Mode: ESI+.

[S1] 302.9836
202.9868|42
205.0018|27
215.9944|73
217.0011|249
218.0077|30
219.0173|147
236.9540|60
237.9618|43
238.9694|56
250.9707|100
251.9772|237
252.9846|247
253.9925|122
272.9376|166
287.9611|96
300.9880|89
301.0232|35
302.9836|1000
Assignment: Reads as metal adduct ion. tR 9.8 min.

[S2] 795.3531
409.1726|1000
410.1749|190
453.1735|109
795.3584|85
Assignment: Tentative composition C42H52N4NaO10+. tR 9.9 min.

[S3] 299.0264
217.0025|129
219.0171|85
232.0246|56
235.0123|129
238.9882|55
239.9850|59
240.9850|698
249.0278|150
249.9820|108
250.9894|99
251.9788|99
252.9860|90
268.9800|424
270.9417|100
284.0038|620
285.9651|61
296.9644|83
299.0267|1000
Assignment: Precursor loses C2H6O to 252.9860. No confident formula. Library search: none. tR 9.9 min.

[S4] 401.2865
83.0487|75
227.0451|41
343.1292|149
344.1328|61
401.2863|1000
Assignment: Tentative composition C20H42NaO6+. This ion alone may not settle the call. tR 11.7 min.

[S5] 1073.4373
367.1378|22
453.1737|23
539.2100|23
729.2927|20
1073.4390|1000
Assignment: Ion C48H74NaO25+, likely [M+Na]+ of C48H74O25; structure open. A better scan would help confirm this. tR 11.9 min.
Possible structures for C48H74O25 [M+Na]+ (probability): 0.17 CC(O)CC(=O)OC(C)CC(=O)OC(C)CC(=O)OC(C)CC(=O)OC(C)CC(=O)OC(C)CC(=O)OC(C)CC(=O)OC(C)CC(=O)OC(C)CC(=O)OC(C)CC(=O)OC(C)CC(=O)OC(C)CC(=O)O (in silico); 0.83 something else

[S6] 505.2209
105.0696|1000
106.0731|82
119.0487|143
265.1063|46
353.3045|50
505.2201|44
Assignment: Fragments with one fitting formula: 105.0696 C8H9+. Tentative formulas, best first: C18H37N2O14+ (score 0.17, explains 92%). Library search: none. tR 12.9 min.

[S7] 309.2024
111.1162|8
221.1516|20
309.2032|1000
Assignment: Ion C16H30NaO4+, likely [M+Na]+ of C16H30O4; structure open. Class: Carboxylic acids and derivatives. tR 13.2 min.
Assigned peaks: 309.2032 precursor; 221.1516 C12H22NaO2+ (loss of C4H8O2); 111.1162 C8H15+ (loss of C8H15NaO4)
Possible structures for C16H30O4 [M+Na]+ (probability): 0.15 2,2,4-Trimethyl-1,3-pentadienol diisobutyrate, CC(C)C(=O)OCC(C)(C)C(OC(=O)C(C)C)C(C)C; 0.07 2,4,4-trimethylpentane-1,3-diyl bis(2-methylpropanoate), CC(C)C(=O)OCC(C)C(OC(=O)C(C)C)C(C)(C)C; 0.78 something else

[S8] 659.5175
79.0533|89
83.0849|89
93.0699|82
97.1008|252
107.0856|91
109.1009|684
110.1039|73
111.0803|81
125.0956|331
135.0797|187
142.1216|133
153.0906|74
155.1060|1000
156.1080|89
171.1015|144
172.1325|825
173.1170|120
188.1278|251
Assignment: Fragments with one fitting formula: 109.1009 C8H13+, 107.0856 C8H11+, 97.1008 C7H13+, 93.0699 C7H9+, 83.0849 C6H11+. Tentative formulas, best first: C36H71N2O8+ (score 0.15, explains 93%). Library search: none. tR 13.4 min.

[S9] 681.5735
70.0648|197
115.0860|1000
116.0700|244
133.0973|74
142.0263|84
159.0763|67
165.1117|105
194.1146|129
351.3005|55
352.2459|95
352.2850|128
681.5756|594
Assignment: [M+H]+ of C40H76N2O6; a weak lead is CCCCCCCCCCCCCC(CC(=O)NC(CCCN)C(=O)O)OC(=O)C(O)CCCCCCCCC1CC1CCCCCC or something close to it. tR 13.6 min.
Assigned peaks: 681.5756 precursor; 352.2850 C21H38NO3+; 352.2459 C20H34NO4+; 351.3005 C21H39N2O2+; 165.1117 C7H17O4+; 159.0763 C6H11N2O3+; 133.0973 C5H13N2O2+; 116.0700 C5H10NO2+; 115.0860 C5H11N2O+; 70.0648 C4H8N+
Possible structures for C40H76N2O6 [M+H]+ (probability): 0.27 CCCCCCCCCCCCCC(CC(=O)NC(CCCN)C(=O)O)OC(=O)CC(O)CCCCCCCC1CC1CCCCCC; 0.23 CCCCCCCCCCCCCC(CC(=O)NC(CCCN)C(=O)O)OC(=O)C(O)CCCCCCCCC1CC1CCCCCC; 0.50 something else

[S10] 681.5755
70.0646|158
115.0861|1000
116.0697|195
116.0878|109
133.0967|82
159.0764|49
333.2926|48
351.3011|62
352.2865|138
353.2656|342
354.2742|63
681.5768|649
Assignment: [M+H]+ of C40H76N2O6; a weak lead is CCCCCCCCCCCCCC(CC(=O)NC(CCCN)C(=O)O)OC(=O)CC(O)CCCCCCCC1CC1CCCCCC or something close to it. tR 14.4 min.
Assigned peaks: 681.5768 precursor; 351.3011 C21H39N2O2+; 159.0764 C6H11N2O3+; 133.0967 C5H13N2O2+; 116.0697 C5H10NO2+; 115.0861 C5H11N2O+; 70.0646 C4H8N+
Possible structures for C40H76N2O6 [M+H]+ (probability): 0.30 CCCCCCCCCCCCCC(CC(=O)NC(CCCN)C(=O)O)OC(=O)C(O)CCCCCCCCC1CC1CCCCCC; 0.30 CCCCCCCCCCCCCC(CC(=O)NC(CCCN)C(=O)O)OC(=O)CC(O)CCCCCCCC1CC1CCCCCC; 0.40 something else

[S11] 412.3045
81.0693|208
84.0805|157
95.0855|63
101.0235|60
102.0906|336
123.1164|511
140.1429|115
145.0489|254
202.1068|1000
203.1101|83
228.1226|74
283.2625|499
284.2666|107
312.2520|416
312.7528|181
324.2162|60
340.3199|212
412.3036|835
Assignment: Tentative composition C23H42NO5+. tR 15.0 min.
Assigned peaks: 412.3036 precursor; 340.3199 C21H42NO2+ (loss of C2O3); 324.2162 C18H30NO4+ (loss of C5H12O); 312.2520 C18H34NO3+ (loss of C5H8O2); 283.2625 C18H35O2+ (loss of C5H7NO3); 228.1226 C11H18NO4+ (loss of C12H24O); 202.1068 C9H16NO4+; 145.0489 C6H9O4+; 140.1429 C9H18N+; 123.1164 C9H15+; 102.0906 C5H12NO+; 101.0235 C4H5O3+; 95.0855 C7H11+; 84.0805 C5H10N+; 81.0693 C6H9+

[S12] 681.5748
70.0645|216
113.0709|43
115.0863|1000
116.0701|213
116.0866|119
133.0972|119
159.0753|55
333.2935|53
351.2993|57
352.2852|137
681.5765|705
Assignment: [M+H]+ of C40H76N2O6; a weak lead is CCCCCCCCCCCCCC(CC(=O)NC(CCCN)C(=O)O)OC(=O)CC(O)CCCCCCCC1CC1CCCCCC or something close to it. Class: Carboxylic acids and derivatives. tR 15.3 min.
Assigned peaks: 681.5765 precursor; 352.2852 C21H38NO3+; 351.2993 C21H39N2O2+; 159.0753 C6H11N2O3+; 133.0972 C5H13N2O2+; 116.0701 C5H10NO2+; 115.0863 C5H11N2O+; 113.0709 C5H9N2O+; 70.0645 C4H8N+
Possible structures for C40H76N2O6 [M+H]+ (probability): 0.30 CCCCCCCCCCCCCC(CC(=O)NC(CCCN)C(=O)O)OC(=O)C(O)CCCCCCCCC1CC1CCCCCC; 0.30 CCCCCCCCCCCCCC(CC(=O)NC(CCCN)C(=O)O)OC(=O)CC(O)CCCCCCCC1CC1CCCCCC; 0.40 something else

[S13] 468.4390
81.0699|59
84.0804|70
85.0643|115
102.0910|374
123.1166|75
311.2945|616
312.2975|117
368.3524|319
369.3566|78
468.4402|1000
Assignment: [M+H]+ of C29H57NO3; a weak lead is CCCCCCCCCCCCCCCCCC(=O)OCCN1C(C)(C)CC(O)CC1(C)C or something close to it. tR 15.7 min.
Assigned peaks: 468.4402 precursor; 368.3524 C23H46NO2+ (loss of C6H12O); 311.2945 C20H39O2+ (loss of C9H19NO); 123.1166 C9H15+; 102.0910 C5H12NO+; 85.0643 C5H9O+; 84.0804 C5H10N+; 81.0699 C6H9+
Possible structures for C29H57NO3 [M+H]+ (probability): 0.59 CCCCCCCCCCCCCCCCCC(=O)OCCN1C(C)(C)CC(O)CC1(C)C; 0.41 something else

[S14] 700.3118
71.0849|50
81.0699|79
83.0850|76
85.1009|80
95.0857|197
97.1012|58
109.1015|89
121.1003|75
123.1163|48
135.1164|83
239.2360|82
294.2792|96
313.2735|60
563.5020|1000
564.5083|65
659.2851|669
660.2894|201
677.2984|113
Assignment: Fragments with one fitting formula: 135.1164 C10H15+, 109.1015 C8H13+, 97.1012 C7H13+, 95.0857 C7H11+, 85.1009 C6H13+, 83.0850 C6H11+, 81.0699 C6H9+, 71.0849 C5H11+. No confident formula. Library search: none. tR 16.8 min.

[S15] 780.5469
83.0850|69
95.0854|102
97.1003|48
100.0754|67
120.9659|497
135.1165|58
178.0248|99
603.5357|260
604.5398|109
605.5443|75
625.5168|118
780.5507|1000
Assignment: The ion is C42H80NNaO8P+. Class: Glycerophospholipids. tR 17.2 min.
Assigned peaks: 780.5507 precursor; 603.5357 C39H71O4+ (loss of C3H9NNaO4P); 178.0248 C3H10NNaO4P+; 135.1165 C10H15+; 100.0754 C5H10NO+; 97.1003 C7H13+; 95.0854 C7H11+; 83.0850 C6H11+

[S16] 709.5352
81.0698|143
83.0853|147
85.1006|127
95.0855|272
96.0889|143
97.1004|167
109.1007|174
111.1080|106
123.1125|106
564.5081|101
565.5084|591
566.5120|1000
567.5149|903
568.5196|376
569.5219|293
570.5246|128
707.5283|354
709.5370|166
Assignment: Fragments with one fitting formula: 109.1007 C8H13+, 97.1004 C7H13+, 95.0855 C7H11+, 85.1006 C6H13+, 83.0853 C6H11+, 81.0698 C6H9+. Tentative formulas, best first: C40H73N2O8+ (score 0.13, explains 80%). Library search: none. tR 18.0 min.

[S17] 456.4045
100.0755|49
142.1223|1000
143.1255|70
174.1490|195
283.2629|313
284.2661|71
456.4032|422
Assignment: Tentative composition C27H54NO4+. tR 18.2 min.
Assigned peaks: 456.4032 precursor; 283.2629 C18H35O2+ (loss of C9H19NO2); 174.1490 C9H20NO2+; 142.1223 C8H16NO+; 100.0755 C5H10NO+

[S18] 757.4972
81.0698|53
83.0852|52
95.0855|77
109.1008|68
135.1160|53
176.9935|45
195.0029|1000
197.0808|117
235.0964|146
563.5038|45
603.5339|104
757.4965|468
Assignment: Ion C39H75NaO10P+, likely [M+Na]+ of C39H75O10P; structure open. A better scan would help confirm this. tR 20.8 min.
Assigned peaks: 757.4965 precursor; 603.5339 C37H72NaO4+ (loss of C2H3O6P); 235.0964 C13H15O4+; 197.0808 C10H13O4+; 195.0029 C3H9NaO6P+; 135.1160 C10H15+; 109.1008 C8H13+; 95.0855 C7H11+; 83.0852 C6H11+; 81.0698 C6H9+

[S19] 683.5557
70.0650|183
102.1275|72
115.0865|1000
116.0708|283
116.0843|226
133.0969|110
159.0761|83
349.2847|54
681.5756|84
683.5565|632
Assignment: Ion C39H75N2O7+, likely [M+H]+ of C39H74N2O7; structure open. A better scan would help confirm this. tR 21.1 min.
Assigned peaks: 683.5565 precursor; 349.2847 C21H37N2O2+; 159.0761 C6H11N2O3+; 133.0969 C5H13N2O2+; 116.0708 C5H10NO2+; 115.0865 C5H11N2O+; 102.1275 C6H16N+; 70.0650 C4H8N+

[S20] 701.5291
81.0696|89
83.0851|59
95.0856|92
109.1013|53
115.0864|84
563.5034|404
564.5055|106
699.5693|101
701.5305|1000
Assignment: Fragments with one fitting formula: 115.0864 C5H11N2O+, 109.1013 C8H13+, 95.0856 C7H11+, 83.0851 C6H11+, 81.0696 C6H9+. No confident formula. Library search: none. tR 21.6 min.

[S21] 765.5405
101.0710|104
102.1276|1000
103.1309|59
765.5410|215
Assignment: Fragments with one fitting formula: 102.1276 C6H16N+, 101.0710 C4H9N2O+. No confident formula. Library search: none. tR 22.0 min.

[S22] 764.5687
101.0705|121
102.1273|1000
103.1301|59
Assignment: Fragments with one fitting formula: 102.1273 C6H16N+, 101.0705 C4H9N2O+. No confident formula. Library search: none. tR 22.3 min.

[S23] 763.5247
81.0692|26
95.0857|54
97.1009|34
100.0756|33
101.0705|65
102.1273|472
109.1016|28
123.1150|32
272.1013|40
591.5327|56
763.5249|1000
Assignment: Fragments with one fitting formula: 109.1016 C8H13+, 102.1273 C6H16N+, 101.0705 C4H9N2O+, 97.1009 C7H13+, 95.0857 C7H11+, 81.0692 C6H9+. No confident formula. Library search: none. tR 22.6 min.

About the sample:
Sample origin: Burkholderia cenocepacia
Acquired on: impact II
Method: positive mode, impact II
Extract: ethyl acetate
Medium: M9 minimal medium
Strain: J2315
Genotype: wild type
Title: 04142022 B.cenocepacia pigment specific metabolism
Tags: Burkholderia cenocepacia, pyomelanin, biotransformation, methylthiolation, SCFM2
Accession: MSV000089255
